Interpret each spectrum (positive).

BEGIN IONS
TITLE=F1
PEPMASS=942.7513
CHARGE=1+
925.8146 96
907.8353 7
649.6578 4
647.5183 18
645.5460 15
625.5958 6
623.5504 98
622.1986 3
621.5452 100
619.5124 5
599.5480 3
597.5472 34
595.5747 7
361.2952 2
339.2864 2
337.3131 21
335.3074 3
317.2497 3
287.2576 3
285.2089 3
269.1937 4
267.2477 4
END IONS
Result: Composition C61H100NO6+; not identified further. This scan alone may not settle the call. RT 26.2 min.

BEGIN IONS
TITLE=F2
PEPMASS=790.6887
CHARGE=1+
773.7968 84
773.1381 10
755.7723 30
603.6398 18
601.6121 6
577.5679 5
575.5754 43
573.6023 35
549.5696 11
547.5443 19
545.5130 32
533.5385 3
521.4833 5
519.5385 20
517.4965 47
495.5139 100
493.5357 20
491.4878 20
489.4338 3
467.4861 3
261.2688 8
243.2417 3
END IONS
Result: Tentative composition C49H92NO6+. Confidence 0.66. RT 26.3 min.
Peak assignments: 495.5139: C33H67O2+ | 517.4965: C35H65O2+ | 545.5130: C33H69O5+ | 547.5443: C37H71O2+ | 575.5754: C39H75O2+ | 603.6398: C42H83O+

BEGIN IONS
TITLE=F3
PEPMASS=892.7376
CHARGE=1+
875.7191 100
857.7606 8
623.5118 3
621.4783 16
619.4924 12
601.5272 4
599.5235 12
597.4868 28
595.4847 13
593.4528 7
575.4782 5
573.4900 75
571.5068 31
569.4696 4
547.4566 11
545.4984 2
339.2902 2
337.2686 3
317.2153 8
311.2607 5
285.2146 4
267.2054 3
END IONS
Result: Composition C57H98NO6+; not identified further. Confidence 0.96. RT 26.4 min.
Peak assignments: 547.4566: C34H61NO4+• | 571.5068: C38H67O3+ | 573.4900: C40H63NO+• | 575.4782: C40H63O2+ | 593.4528: C39H61O4+ | 597.4868: C39H65O4+ | 599.5235: C36H71O6+ | 619.4924: C38H67O6+

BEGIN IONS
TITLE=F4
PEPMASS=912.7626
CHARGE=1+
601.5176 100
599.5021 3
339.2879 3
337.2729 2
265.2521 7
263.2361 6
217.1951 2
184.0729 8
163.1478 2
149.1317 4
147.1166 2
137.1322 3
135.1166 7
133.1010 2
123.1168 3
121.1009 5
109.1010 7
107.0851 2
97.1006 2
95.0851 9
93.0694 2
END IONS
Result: Tentative composition C57H102NO7+. RT 26.4 min.
Peak assignments: 95.0851: C7H11+ | 109.1010: C8H13+ | 121.1009: C9H13+ | 135.1166: C10H15+ | 149.1317: C11H17+ | 263.2361: C18H31O+ | 265.2521: C18H33O+ | 601.5176: C39H69O4+

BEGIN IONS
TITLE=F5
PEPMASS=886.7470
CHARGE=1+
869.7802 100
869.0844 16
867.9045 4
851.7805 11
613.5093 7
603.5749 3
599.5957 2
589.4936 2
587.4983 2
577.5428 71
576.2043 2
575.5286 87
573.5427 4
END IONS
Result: Tentative composition C55H100NO7+. This scan alone may not settle the call. RT 26.4 min.

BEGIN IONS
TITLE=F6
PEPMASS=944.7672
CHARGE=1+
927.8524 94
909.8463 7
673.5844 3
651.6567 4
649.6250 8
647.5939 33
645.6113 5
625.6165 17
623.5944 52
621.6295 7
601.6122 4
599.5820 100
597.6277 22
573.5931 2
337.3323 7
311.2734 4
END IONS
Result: Tentative composition C61H102NO6+. Confidence 0.82. RT 26.5 min.
Peak assignments: 621.6295: C45H81+ | 623.5944: C40H79O4+ | 625.6165: C43H79NO+• | 647.5939: C42H79O4+ | 649.6250: C46H81O+

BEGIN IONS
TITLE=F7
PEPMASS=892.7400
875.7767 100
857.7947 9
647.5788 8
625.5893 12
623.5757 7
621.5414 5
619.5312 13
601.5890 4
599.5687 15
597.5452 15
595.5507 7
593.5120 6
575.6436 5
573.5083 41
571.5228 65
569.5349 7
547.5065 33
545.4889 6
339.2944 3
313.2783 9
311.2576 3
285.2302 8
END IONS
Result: Tentative composition C57H98NO6+. This scan alone may not settle the call. Confidence 0.78. RT 26.5 min.
Peak assignments: 545.4889: C36H65O3+ | 547.5065: C36H67O3+ | 571.5228: C42H67+ | 573.5083: C34H69O6+ | 593.5120: C37H69O5+ | 597.5452: C37H73O5+ | 619.5312: C42H69NO2+• | 621.5414: C39H73O5+ | 623.5757: C43H75O2+ | 625.5893: C43H77O2+

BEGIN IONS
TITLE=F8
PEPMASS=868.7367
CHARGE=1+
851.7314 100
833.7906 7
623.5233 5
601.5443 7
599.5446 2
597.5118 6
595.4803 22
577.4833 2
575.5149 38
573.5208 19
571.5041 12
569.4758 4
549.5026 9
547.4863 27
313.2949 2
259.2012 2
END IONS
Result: Tentative composition C55H98NO6+. This scan alone may not settle the call. Confidence 0.88. RT 26.7 min.
Peak assignments: 547.4863: C39H63O+ | 549.5026: C39H65O+ | 569.4758: C34H65O6+ | 573.5208: C38H69O3+ | 575.5149: C41H67O+ | 595.4803: C35H65NO6+• | 623.5233: C38H71O6+ | 851.7314: C55H97NO5+•

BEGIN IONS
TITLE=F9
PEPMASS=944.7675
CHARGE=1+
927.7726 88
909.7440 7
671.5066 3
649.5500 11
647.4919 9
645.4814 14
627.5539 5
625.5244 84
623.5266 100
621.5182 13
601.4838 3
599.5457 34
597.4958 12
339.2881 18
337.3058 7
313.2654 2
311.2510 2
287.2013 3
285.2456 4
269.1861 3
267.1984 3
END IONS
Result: Tentative composition C61H102NO6+. Confidence 0.90. RT 26.7 min.
Peak assignments: 339.2881: C21H39O3+ | 623.5266: C41H69NO3+• | 627.5539: C38H75O6+

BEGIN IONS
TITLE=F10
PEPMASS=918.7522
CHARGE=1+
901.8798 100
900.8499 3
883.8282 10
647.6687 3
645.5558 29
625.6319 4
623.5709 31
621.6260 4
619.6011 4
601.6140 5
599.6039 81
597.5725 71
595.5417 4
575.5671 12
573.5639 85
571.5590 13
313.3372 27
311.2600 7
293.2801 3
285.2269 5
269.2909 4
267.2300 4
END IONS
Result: Tentative composition C59H100NO6+. RT 26.7 min.

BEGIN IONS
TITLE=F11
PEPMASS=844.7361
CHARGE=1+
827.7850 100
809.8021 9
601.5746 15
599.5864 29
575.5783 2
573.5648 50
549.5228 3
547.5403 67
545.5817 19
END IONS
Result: Tentative composition C53H98NO6+. RT 26.8 min.

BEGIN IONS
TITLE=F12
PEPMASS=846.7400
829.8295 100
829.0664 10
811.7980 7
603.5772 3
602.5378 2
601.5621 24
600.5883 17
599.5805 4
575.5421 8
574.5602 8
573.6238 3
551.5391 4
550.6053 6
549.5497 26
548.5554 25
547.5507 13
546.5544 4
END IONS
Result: Tentative composition C53H98NO6+. The selected precursor is its M+2 isotope peak. RT 26.8 min.

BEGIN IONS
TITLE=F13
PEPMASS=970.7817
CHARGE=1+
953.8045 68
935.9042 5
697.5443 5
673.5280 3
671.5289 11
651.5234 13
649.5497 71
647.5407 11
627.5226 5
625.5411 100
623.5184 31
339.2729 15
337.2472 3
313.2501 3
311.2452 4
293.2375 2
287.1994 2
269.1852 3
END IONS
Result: Tentative composition C63H104NO6+. RT 26.9 min.

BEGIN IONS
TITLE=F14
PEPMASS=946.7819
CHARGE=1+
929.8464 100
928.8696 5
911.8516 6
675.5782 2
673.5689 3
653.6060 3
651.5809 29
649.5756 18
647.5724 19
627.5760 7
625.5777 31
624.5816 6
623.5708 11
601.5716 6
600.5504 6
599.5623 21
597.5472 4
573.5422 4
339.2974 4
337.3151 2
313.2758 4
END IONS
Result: Tentative composition C61H104NO6+. Confidence 0.80. RT 26.9 min.
Peak assignments: 599.5623: C40H73NO2+• | 600.5504: C43H70N+ | 601.5716: C44H73+ | 647.5724: C45H75O2+ | 649.5756: C41H77O5+

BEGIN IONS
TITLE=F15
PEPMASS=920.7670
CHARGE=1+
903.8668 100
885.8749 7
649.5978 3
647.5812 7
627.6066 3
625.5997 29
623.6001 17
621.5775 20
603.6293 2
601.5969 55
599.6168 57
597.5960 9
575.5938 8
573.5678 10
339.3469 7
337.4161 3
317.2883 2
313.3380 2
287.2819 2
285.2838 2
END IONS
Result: Tentative composition C59H102NO6+. RT 26.9 min.

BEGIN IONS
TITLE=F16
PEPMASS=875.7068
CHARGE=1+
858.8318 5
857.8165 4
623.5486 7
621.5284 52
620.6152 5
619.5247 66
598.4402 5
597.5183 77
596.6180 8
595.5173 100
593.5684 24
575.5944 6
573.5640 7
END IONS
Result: Tentative composition C55H96NaO6+. RT 26.9 min.
Peak assignments: 597.5183: C38H70NaO3+ | 619.5247: C37H72NaO5+

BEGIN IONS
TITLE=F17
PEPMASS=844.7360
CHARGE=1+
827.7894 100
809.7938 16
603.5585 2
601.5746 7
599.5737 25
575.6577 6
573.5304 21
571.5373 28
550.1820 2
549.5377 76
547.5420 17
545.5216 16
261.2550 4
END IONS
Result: Tentative composition C53H98NO6+. RT 26.9 min.

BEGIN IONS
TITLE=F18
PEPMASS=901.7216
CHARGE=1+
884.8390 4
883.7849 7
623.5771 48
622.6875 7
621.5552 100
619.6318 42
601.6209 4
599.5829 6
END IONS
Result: C57H98NaO6+; most likely C57H98O6 as [M+Na]+. No structure assigned. This scan alone may not settle the call. Confidence 0.92. RT 26.9 min.
Peak assignments: 621.5552: C41H74NaO2+ | 623.5771: C43H75O2+

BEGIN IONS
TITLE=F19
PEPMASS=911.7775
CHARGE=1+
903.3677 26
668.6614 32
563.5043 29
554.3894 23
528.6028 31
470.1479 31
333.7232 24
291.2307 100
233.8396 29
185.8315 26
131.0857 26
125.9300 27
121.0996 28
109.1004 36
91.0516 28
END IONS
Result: Tentative composition C57H103N2O6+. This ion alone may not settle the call. RT 26.9 min.

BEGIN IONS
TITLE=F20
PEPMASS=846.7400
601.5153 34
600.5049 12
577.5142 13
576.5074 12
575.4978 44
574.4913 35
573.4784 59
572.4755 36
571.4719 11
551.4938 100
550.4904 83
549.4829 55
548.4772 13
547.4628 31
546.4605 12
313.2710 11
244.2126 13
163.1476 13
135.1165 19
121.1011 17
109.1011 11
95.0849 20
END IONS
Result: Tentative composition C53H98NO6+. The selected precursor is its M+2 isotope peak. RT 27.0 min.

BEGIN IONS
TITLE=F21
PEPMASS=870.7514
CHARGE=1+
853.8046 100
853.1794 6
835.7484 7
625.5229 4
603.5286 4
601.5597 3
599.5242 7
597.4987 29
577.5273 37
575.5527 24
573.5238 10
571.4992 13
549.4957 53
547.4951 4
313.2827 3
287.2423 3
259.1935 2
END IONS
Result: Tentative composition C55H100NO6+. RT 27.1 min.

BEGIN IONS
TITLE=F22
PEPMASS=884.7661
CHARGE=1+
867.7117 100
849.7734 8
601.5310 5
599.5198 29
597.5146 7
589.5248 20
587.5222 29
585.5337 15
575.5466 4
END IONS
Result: Composition C56H102NO6+; not identified further. Much of the strong signal is not assigned to this ion. RT 27.1 min.

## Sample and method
Organism: Homo sapiens
Instrument: LTQ Velos ETD
Material: blood plasma
Method: LC-MS/MS lipidomics, positive mode
Data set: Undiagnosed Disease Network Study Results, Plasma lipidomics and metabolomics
